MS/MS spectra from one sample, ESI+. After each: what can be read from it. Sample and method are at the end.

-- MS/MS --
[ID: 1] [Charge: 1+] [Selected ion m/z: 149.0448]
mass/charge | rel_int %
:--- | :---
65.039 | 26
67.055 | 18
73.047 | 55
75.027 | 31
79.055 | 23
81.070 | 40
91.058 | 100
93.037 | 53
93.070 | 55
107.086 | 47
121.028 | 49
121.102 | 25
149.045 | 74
By mass alone: 79.055 C6H7+. Formula: undetermined. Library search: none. tR 4.8 min.

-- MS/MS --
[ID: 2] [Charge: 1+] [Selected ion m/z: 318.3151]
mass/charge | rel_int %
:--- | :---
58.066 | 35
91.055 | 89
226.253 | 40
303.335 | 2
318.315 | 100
Peaks explained: 226.253 C15H32N+, 91.055 C7H7+. [M]+ of C22H40N; probably Benzalkonium, CCCCCCCCCCCCC[N+](C)(C)Cc1ccccc1 or a near isomer. Class: Benzene and substituted derivatives. Confidence 0.79. tR 4.9 min.
Structure candidates for C22H40N [M]+, most likely first: Benzalkonium, CCCCCCCCCCCCC[N+](C)(C)Cc1ccccc1 (0.79); other (0.21)

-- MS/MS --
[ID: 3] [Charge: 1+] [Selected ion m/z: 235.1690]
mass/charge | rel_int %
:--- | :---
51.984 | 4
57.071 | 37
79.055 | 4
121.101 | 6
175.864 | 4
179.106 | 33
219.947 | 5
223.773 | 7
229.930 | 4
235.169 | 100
Mass differences fit C4H8 to 179.106. Ion C15H23O2+, likely [M+H]+ of C15H22O2; structure open. A better scan would help confirm this. Confidence 0.82. tR 4.9 min.
Structure candidates for C15H22O2 [M+H]+, most likely first: 3,5-Ditert-butyl-4-hydroxybenzaldehyde, CC(C)(C)c1cc(C=O)cc(C(C)(C)C)c1O (0.22); 3,5-Di-tert-butylbenzoic acid, CC(C)(C)c1cc(C(=O)O)cc(C(C)(C)C)c1 (0.06); 3,5-Di-tert-butylsalicylaldehyde, CC(C)(C)c1cc(C=O)c(O)c(C(C)(C)C)c1 (0.05); other (0.67)

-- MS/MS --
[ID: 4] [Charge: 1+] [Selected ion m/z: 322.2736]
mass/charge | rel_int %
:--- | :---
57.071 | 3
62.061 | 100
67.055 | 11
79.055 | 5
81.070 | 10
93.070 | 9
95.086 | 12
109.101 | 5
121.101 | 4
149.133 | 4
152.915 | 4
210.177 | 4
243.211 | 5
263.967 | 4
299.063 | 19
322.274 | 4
Fragments: 95.086 C7H11+, 62.061 C2H8NO+. A weak lead: NAE 18:3, C20H35NO2, [M+H]+. Confidence 0.93. tR 5.0 min.

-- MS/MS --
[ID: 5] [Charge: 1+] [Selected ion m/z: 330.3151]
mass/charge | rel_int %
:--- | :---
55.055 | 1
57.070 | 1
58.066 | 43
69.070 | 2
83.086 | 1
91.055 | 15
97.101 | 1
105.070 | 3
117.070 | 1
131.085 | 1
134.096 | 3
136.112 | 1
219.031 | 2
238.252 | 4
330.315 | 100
Peaks explained: 91.055 C7H7+, 58.066 C3H8N+. Tentatively benzyl-dimethyl-tetradec-13-enylazanium, C=CCCCCCCCCCCCC[N+](C)(C)Cc1ccccc1 or a related isomer (C23H40N, [M]+). Class: Benzene and substituted derivatives. Confidence 0.61. tR 5.0 min.
Structure candidates for C23H40N [M]+, most likely first: benzyl-dimethyl-tetradec-13-enylazanium, C=CCCCCCCCCCCCC[N+](C)(C)Cc1ccccc1 (0.61); other (0.39)

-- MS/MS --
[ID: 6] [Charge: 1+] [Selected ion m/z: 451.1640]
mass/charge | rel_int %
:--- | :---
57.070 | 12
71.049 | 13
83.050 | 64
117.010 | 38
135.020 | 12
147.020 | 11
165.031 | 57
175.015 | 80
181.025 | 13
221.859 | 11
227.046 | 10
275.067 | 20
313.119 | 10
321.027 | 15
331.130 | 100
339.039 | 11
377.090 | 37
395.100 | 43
Assigned ions: 175.015 C6H8O4P+, 83.050 C5H7O+. Best ion formula, uncertain: C19H33O8P2+. Confidence 0.61. tR 5.0 min.

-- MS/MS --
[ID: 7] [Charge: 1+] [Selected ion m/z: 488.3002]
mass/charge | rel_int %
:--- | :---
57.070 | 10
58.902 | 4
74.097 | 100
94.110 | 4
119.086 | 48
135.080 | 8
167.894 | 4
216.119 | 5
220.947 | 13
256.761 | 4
Candidate ion formulas, none certain: C28H42NO6+ (score 0.56, explains 55%). Under C28H42NO6+: peaks explained: 135.080 C9H11O+, 119.086 C9H11+, 57.070 C4H9+. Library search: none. tR 5.0 min.

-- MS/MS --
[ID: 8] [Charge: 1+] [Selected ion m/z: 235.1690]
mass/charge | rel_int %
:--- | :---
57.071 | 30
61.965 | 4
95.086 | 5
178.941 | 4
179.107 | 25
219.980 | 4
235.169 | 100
Mass differences fit C4H8 to 179.107. Main product ions: 179.107 C11H15O2+, 95.086 C7H11+, 57.071 C4H9+. Tentatively 3,5-Ditert-butyl-4-hydroxybenzaldehyde, CC(C)(C)c1cc(C=O)cc(C(C)(C)C)c1O or a related isomer (C15H22O2, [M+H]+). Confidence 0.57. tR 5.0 min.
Structure candidates for C15H22O2 [M+H]+, most likely first: 3,5-Ditert-butyl-4-hydroxybenzaldehyde, CC(C)(C)c1cc(C=O)cc(C(C)(C)C)c1O (0.43); 3,5-Di-tert-butylsalicylaldehyde, CC(C)(C)c1cc(C=O)c(O)c(C(C)(C)C)c1 (0.06); other (0.51)

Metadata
Instrument: Q Exactive HF
Study design: Non-targeted metabolomics of extracts from Streptomyces isolates, intended for natural product discovery in a teaching class. Extracts of several isolates are compared with a media blank and a QC mix.
Sample: run type: medium control
Data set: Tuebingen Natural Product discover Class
